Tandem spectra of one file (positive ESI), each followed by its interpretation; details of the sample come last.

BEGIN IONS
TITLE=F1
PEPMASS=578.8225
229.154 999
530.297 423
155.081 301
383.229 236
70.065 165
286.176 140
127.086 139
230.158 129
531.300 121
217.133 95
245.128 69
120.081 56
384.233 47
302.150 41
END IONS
Small ions: 70.065 C4H8N+. Observed at 4.5 min.

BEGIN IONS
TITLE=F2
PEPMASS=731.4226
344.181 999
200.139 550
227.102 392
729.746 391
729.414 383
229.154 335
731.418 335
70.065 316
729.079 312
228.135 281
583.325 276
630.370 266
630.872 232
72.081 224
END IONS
Small ions: 72.081 C4H10N+, 70.065 C4H8N+. Observed at 7.4 min.

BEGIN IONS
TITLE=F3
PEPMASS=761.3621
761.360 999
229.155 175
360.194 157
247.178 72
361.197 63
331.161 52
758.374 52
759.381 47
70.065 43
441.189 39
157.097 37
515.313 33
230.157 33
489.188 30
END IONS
Small ions: 70.065 C4H8N+. Observed at 2.8 min.

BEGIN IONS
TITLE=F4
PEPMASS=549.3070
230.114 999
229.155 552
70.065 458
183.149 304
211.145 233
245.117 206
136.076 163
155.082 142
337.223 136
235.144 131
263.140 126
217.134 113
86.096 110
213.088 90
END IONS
Small ions: 136.076 C8H10NO+, 86.096 C5H12N+, 70.065 C4H8N+. Observed at 5.7 min.

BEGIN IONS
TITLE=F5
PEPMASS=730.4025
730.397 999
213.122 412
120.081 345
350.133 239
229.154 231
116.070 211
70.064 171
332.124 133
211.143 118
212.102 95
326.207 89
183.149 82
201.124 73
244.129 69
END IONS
Small ions: 116.070 C5H10NO2+, 70.064 C4H8N+. Observed at 6.5 min.

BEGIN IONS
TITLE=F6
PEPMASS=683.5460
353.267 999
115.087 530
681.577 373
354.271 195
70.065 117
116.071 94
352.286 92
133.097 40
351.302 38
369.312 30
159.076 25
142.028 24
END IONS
Small ions: 116.071 C5H10NO2+, 115.087 C5H11N2O+, 70.065 C4H8N+. Observed at 14.0 min.

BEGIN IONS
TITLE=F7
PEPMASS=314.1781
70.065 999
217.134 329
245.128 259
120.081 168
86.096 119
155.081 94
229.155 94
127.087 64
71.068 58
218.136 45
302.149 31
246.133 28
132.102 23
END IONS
Small ions: 86.096 C5H12N+, 70.065 C4H8N+. Observed at 4.5 min.

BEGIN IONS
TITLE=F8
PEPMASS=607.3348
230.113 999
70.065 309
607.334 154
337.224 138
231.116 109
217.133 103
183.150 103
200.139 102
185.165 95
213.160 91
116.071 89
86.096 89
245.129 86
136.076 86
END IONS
Small ions: 116.071 C5H10NO2+, 86.096 C5H12N+, 70.065 C4H8N+. Observed at 5.9 min.

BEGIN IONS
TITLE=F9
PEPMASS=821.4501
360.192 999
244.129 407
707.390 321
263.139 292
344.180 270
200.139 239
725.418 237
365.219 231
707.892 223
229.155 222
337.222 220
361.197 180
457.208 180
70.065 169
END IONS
Small ions: 70.065 C4H8N+. Observed at 6.7 min.

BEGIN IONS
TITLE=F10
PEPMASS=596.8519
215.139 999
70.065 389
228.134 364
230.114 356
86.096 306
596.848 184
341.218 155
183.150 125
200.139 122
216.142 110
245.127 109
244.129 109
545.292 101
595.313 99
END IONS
Small ions: 86.096 C5H12N+, 70.065 C4H8N+. Observed at 5.5 min.

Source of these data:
Organism or sample type: Burkholderia
Mass spectrometer: impact
This injection: extract: solid-phase extraction; time: 24 h; strain: Burkholderia cenocepacia K56-2; medium: LB
Dataset: Burkholderia trimethoprim LB
